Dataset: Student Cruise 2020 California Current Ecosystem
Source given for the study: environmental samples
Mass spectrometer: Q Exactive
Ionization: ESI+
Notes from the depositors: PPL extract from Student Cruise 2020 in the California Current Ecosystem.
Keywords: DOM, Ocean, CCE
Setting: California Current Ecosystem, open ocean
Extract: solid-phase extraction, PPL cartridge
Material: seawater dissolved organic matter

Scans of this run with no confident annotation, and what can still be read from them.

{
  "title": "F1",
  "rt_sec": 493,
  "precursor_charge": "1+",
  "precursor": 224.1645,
  "ions": {"224.1644": [100, "precursor"],"206.1539": [78, "C13H20NO+"],"164.1070": [25, "C10H14NO+"],"178.1226": [5, "C11H16NO+"],"152.1070": [4, "C9H14NO+"],"163.0991": 4,"136.0757": 3,"138.0913": 3,"150.0912": 3}
}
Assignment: Likely formula C13H21NO2 ([M+H]+, ion C13H22NO2+).

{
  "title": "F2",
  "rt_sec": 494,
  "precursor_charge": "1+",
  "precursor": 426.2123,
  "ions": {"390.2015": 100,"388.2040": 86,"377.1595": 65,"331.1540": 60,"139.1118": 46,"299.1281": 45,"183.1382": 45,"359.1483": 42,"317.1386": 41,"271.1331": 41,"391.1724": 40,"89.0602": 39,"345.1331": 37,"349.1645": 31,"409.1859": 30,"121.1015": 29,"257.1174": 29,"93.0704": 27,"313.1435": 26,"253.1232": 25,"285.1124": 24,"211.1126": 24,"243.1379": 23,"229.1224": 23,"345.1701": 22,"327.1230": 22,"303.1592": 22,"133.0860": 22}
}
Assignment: Likely formula C21H28O8 ([M+NH4]+, ion C21H32NO8+).

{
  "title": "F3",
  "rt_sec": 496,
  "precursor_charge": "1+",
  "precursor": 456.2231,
  "ions": {"407.1700": 100,"329.1390": [67, "C19H21O5+"],"361.1649": [64, "C20H25O6+"],"389.1568": 62,"347.1498": [60, "C19H23O6+"],"301.1438": 50,"269.1176": 47,"375.1438": 46,"241.1236": [45, "C16H17O2+"],"283.1335": 44,"287.1284": 44,"315.1230": 44,"311.1283": [42, "C19H19O4+"],"421.1788": 39,"315.1598": [38, "C19H23O4+"],"357.1333": 38,"379.1767": [37, "C20H27O7+"],"343.1541": 36,"259.1330": [35, "C16H19O3+"],"227.1078": [34, "C15H15O2+"],"297.1124": 34,"107.0860": [32, "C8H11+"],"157.1017": [32, "C12H13+"],"215.1071": [31, "C14H15O2+"],"439.1999": 31,"319.1548": [30, "C18H23O5+"],"189.0912": [30, "C12H13O2+"],"109.0652": [30, "C7H9O+"]}
}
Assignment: Composition C22H34NO9+; not identified further.

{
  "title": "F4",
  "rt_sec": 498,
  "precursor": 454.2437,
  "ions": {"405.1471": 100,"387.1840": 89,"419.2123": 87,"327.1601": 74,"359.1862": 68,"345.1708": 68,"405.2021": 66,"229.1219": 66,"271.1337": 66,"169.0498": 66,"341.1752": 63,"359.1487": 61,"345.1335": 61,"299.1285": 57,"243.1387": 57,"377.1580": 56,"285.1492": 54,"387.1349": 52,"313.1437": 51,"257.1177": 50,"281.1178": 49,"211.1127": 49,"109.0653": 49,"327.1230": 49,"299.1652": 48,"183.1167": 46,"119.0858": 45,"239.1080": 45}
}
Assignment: Likely formula C23H32O8 ([M+NH4]+, ion C23H36NO8+).

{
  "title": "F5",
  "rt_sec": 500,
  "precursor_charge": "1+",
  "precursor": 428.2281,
  "ions": {"361.1641": 100,"301.1436": [98, "C18H21O4+"],"181.1224": [91, "C11H17O2+"],"379.1757": [90, "C20H27O7+"],"315.1592": [85, "C19H23O4+"],"333.1697": 82,"283.1330": [73, "C18H19O3+"],"195.1018": [72, "C11H15O3+"],"329.1753": [72, "C20H25O4+"],"379.1373": 72,"273.1485": 67,"255.1383": 67,"143.0706": [63, "C7H11O3+"],"393.1935": 62,"319.1543": [60, "C18H23O5+"],"329.1381": 59,"273.1127": 57,"347.1862": [57, "C20H27O5+"],"301.1802": [56, "C19H25O3+"],"163.1117": [55, "C11H15O+"],"361.2021": 55,"245.1173": 55,"319.1175": 54,"287.1284": 52,"241.1224": 52,"347.1491": 50,"227.1076": [48, "C15H15O2+"],"305.1388": 44}
}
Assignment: Likely formula C21H30O8 ([M+NH4]+, ion C21H34NO8+).

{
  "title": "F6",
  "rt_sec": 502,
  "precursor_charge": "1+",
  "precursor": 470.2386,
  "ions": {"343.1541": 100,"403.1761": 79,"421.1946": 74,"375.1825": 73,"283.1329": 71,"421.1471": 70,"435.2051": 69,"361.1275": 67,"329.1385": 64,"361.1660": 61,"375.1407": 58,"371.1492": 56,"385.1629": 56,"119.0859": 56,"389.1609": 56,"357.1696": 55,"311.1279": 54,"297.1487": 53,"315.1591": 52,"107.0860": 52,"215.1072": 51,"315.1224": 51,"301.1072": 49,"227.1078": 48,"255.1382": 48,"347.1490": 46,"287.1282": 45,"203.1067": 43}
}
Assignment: Likely formula C23H32O9 ([M+NH4]+, ion C23H36NO9+).

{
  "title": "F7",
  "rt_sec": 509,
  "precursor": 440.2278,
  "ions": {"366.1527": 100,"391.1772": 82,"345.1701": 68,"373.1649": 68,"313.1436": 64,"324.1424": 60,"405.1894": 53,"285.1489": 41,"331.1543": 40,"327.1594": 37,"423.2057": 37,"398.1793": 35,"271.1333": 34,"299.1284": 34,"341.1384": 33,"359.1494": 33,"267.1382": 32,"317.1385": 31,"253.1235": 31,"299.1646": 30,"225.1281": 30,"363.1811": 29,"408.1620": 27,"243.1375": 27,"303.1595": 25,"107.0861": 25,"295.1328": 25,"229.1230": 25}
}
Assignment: Likely formula C22H30O8 ([M+NH4]+, ion C22H34NO8+).

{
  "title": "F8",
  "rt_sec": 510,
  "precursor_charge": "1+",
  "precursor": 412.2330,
  "ions": {"363.1434": 100,"345.1701": [96, "C20H25O5+"],"363.1813": [85, "C20H27O6+"],"377.1967": [75, "C21H29O6+"],"303.1230": 74,"317.1753": [74, "C19H25O4+"],"317.1386": [73, "C18H21O5+"],"303.1594": [68, "C18H23O4+"],"285.1128": 66,"257.1176": 64,"285.1488": [64, "C18H21O3+"],"299.1645": [58, "C19H23O3+"],"335.1486": 54,"289.1440": 54,"395.2132": 49,"345.1328": 49,"331.1177": 48,"243.1017": 47,"327.1597": [45, "C20H23O4+"],"331.1546": [44, "C19H23O5+"],"275.1282": 43,"335.1863": [43, "C19H27O5+"],"377.1581": 42,"229.1223": 41,"215.1069": [39, "C14H15O2+"],"257.1535": 39,"313.1436": [39, "C19H21O4+"],"271.1350": 39}
}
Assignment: Likely formula C21H30O7 ([M+NH4]+, ion C21H34NO7+).

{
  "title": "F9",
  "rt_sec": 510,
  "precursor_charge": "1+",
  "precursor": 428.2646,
  "ions": {"165.0910": [100, "C10H13O2+"],"197.1172": [53, "C11H17O3+"],"95.0496": [29, "C6H7O+"],"83.0497": [25, "C5H7O+"],"109.0651": [22, "C7H9O+"],"157.0860": [17, "C8H13O3+"],"95.0860": [15, "C7H11+"],"125.0598": [13, "C7H9O2+"],"123.0806": [13, "C8H11O+"],"139.1117": [12, "C9H15O+"],"137.0961": [12, "C9H13O+"],"214.1437": [12, "C11H20NO3+"],"140.1069": [11, "C8H14NO+"],"107.0858": [11, "C8H11+"],"317.2108": 10,"285.1846": 9,"221.1170": [9, "C13H17O3+"],"189.0909": [9, "C12H13O2+"],"133.1012": [8, "C10H13+"],"161.0961": [8, "C11H13O+"],"93.0704": [8, "C7H9+"],"179.1429": [8, "C12H19O+"],"121.1013": [7, "C9H13+"],"392.2430": 7,"163.1117": [6, "C11H15O+"],"97.0652": [6, "C6H9O+"],"254.1749": 6,"203.1066": [5, "C13H15O2+"]}
}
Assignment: Likely formula C22H37NO7 ([M+H]+, ion C22H38NO7+).

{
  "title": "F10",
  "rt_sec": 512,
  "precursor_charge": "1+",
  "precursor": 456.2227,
  "ions": {"407.1683": 100,"329.1386": [85, "C19H21O5+"],"361.1644": 69,"301.1437": 67,"347.1494": [67, "C19H23O6+"],"389.1548": 63,"375.1437": 59,"269.1175": 58,"379.1753": 52,"421.1787": 51,"297.1125": 46,"287.1283": 46,"241.1236": [45, "C16H17O2+"],"107.0859": [43, "C8H11+"],"357.1322": 43,"389.2053": [41, "C18H31NO8+•"],"315.1222": 41,"259.1328": [41, "C16H19O3+"],"273.1126": 41,"315.1596": [41, "C19H23O4+"],"311.1277": 40,"109.0653": [40, "C7H9O+"],"343.1541": 40,"119.0858": [40, "C9H11+"],"329.1752": [39, "C20H25O4+"],"245.1171": [39, "C15H17O3+"],"365.1595": 39,"283.1333": 38}
}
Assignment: Composition C22H34NO9+; not identified further.

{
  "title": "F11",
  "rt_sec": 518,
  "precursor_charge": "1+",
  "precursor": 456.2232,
  "ions": {"407.1682": 100,"329.1385": [74, "C19H21O5+"],"375.1414": 72,"347.1492": [71, "C19H23O6+"],"361.1642": 65,"389.1553": 62,"287.1278": 58,"301.1439": 57,"315.1228": 54,"269.1170": 52,"389.2041": 49,"421.1776": 47,"283.1326": 46,"319.1544": [45, "C18H23O5+"],"241.1227": [45, "C16H17O2+"],"357.1327": 44,"379.1766": [43, "C20H27O7+"],"199.1124": [43, "C14H15O+"],"343.1875": 42,"93.0706": [42, "C7H9+"],"329.1755": [40, "C20H25O4+"],"161.0959": [40, "C11H13O+"],"227.1084": [39, "C15H15O2+"],"424.2855": 39,"133.1013": [39, "C10H13+"],"157.1015": [39, "C12H13+"],"283.1687": 39,"343.1579": 39}
}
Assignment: Likely formula C22H30O9 ([M+NH4]+, ion C22H34NO9+).

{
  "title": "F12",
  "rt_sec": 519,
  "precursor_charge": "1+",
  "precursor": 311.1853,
  "ions": {"153.0547": [100, "C8H9O3+"],"255.1227": [60, "C13H19O5+"],"225.1120": [56, "C12H17O4+"],"237.1121": [55, "C13H17O4+"],"165.0912": [40, "C10H13O2+"],"135.0442": [33, "C8H7O2+"],"191.1068": [28, "C12H15O2+"],"219.1018": 26,"169.0496": [25, "C8H9O4+"],"193.0861": [23, "C11H13O3+"],"109.0652": [22, "C7H9O+"],"163.1118": [20, "C11H15O+"],"79.0549": [19, "C6H7+"],"177.0910": [19, "C11H13O2+"],"121.1015": [19, "C9H13+"],"211.0963": [18, "C11H15O4+"],"293.1750": [17, "C17H25O4+"],"209.1168": 16,"125.0600": [15, "C7H9O2+"],"107.0495": [15, "C7H7O+"],"275.1641": 15,"119.0859": [14, "C9H11+"],"149.0963": [14, "C10H13O+"],"173.0963": 14,"145.1012": [13, "C11H13+"],"175.1119": [13, "C12H15O+"],"83.0862": [12, "C6H11+"],"201.0912": 12}
}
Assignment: Likely formula C17H26O5 ([M+H]+, ion C17H27O5+).

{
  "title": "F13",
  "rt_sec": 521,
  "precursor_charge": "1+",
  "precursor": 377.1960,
  "ions": {"299.1637": 100,"327.1594": [77, "C20H23O4+"],"345.1684": 56,"377.1960": [47, "precursor"],"285.1489": [44, "C18H21O3+"],"257.1541": [31, "C17H21O2+"],"303.1593": [28, "C18H23O4+"],"239.1433": [26, "C17H19O+"],"281.1537": [25, "C19H21O2+"],"359.1852": 24,"173.0964": [22, "C12H13O+"],"107.0859": [22, "C8H11+"],"257.1176": [22, "C16H17O3+"],"317.1749": 21,"229.1226": [21, "C15H17O2+"],"271.1332": [21, "C17H19O3+"],"145.1014": [21, "C11H13+"],"197.1331": [20, "C15H17+"],"95.0859": [20, "C7H11+"],"187.1118": [19, "C13H15O+"],"171.1171": [19, "C13H15+"],"211.1120": [19, "C15H15O+"],"215.1071": [19, "C14H15O2+"],"253.1596": [19, "C18H21O+"],"271.1661": 19,"175.1115": [19, "C12H15O+"],"133.1015": [18, "C10H13+"],"105.0703": [18, "C8H9+"]}
}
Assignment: Likely formula C21H28O6 ([M+H]+, ion C21H29O6+).

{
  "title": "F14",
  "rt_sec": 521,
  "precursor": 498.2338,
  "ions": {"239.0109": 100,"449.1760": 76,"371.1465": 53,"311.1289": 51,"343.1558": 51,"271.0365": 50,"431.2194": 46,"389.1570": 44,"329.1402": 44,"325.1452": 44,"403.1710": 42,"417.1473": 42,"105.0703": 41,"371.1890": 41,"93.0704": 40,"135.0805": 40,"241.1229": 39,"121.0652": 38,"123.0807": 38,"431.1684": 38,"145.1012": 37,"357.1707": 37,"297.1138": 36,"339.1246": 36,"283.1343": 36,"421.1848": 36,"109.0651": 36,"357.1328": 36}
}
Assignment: Composition C24H36NO10+; not identified further. A better scan would help confirm this.

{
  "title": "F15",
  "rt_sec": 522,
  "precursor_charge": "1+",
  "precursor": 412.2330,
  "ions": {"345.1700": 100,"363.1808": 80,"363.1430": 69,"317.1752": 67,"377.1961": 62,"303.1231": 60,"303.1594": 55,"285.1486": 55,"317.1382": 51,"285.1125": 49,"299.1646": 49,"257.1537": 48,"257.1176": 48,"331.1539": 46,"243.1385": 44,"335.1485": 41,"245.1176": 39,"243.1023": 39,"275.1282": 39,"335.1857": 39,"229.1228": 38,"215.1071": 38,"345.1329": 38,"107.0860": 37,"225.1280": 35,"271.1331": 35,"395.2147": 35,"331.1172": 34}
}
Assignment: Likely formula C21H30O7 ([M+NH4]+, ion C21H34NO7+).

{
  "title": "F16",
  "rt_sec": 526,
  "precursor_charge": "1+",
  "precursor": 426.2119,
  "ions": {"377.1596": 100,"355.2636": 76,"331.1543": [74, "C19H23O5+"],"299.1284": [62, "C18H19O4+"],"317.1388": [60, "C18H21O5+"],"359.1483": 55,"359.1860": 52,"271.1334": 48,"377.1978": 46,"349.1646": 45,"409.1823": 43,"327.1597": [42, "C20H23O4+"],"257.1176": 41,"345.1335": [41, "C19H21O6+"],"243.1382": [41, "C16H19O2+"],"391.1690": 40,"285.1489": [39, "C18H21O3+"],"229.1228": [39, "C15H17O2+"],"299.1645": [39, "C19H23O3+"],"331.1913": [39, "C20H27O4+"],"391.2195": 38,"303.1594": [38, "C18H23O4+"],"289.1442": [34, "C17H21O4+"],"253.1228": 34,"211.1122": [33, "C15H15O+"],"119.0858": [33, "C9H11+"],"313.1436": [33, "C19H21O4+"],"285.1129": 32}
}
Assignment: Likely formula C21H28O8 ([M+NH4]+, ion C21H32NO8+).

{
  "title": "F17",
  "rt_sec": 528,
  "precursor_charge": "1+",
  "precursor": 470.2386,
  "ions": {"421.1899": 100,"403.1730": 74,"343.1546": [71, "C20H23O5+"],"389.1605": [65, "C21H25O7+"],"329.1390": 62,"283.1336": 58,"361.1653": [56, "C20H25O6+"],"435.1992": 52,"109.0651": [50, "C7H9O+"],"375.1814": [48, "C21H27O6+"],"371.1495": [47, "C21H23O6+"],"301.1435": 46,"255.1390": [43, "C17H19O2+"],"393.1953": 43,"311.1284": 40,"107.0860": [40, "C8H11+"],"297.1488": 40,"119.0860": [40, "C9H11+"],"325.1432": 38,"269.1175": 38,"215.1070": [38, "C14H15O2+"],"165.0914": [38, "C10H13O2+"],"121.0650": [37, "C8H9O+"],"135.0804": [36, "C9H11O+"],"315.1224": 36,"173.0963": [36, "C12H13O+"],"241.1226": [36, "C16H17O2+"],"357.1698": 35}
}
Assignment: Likely formula C23H32O9 ([M+NH4]+, ion C23H36NO9+). A better scan would help confirm this.

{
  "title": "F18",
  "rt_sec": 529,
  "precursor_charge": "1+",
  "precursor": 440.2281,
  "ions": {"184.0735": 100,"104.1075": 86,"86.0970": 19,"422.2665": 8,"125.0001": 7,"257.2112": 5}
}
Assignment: Fragments with one fitting formula: 104.1075 C5H14NO+, 86.0970 C5H12N+. Possible markers: 104.1075 (choline). No formula scored well. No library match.

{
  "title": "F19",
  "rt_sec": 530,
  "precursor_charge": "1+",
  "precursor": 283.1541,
  "ions": {"201.0911": [100, "C13H13O2+"],"173.0962": [73, "C12H13O+"],"159.0806": 41,"233.1173": [29, "C14H17O3+"],"219.1017": [26, "C13H15O3+"],"155.0856": [26, "C12H11+"],"131.0857": [25, "C10H11+"],"191.1067": [16, "C12H15O2+"],"191.0704": 14,"145.1012": [12, "C11H13+"],"183.0806": [9, "C13H11O+"],"209.1170": [8, "C12H17O3+"],"177.0911": [8, "C11H13O2+"],"117.0702": [8, "C9H9+"],"251.1278": [7, "C14H19O4+"],"129.0700": [6, "C10H9+"],"141.0700": [6, "C11H9+"],"103.0394": [6, "C4H7O3+"],"145.0648": [6, "C10H9O+"],"205.1223": [5, "C13H17O2+"],"157.0650": 5,"135.0806": [5, "C9H11O+"],"149.0962": [5, "C10H13O+"],"85.0290": [5, "C4H5O2+"],"91.0547": [4, "C7H7+"],"107.0860": 4,"237.1114": 4,"105.0704": 4}
}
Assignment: Likely formula C15H22O5 ([M+H]+, ion C15H23O5+).
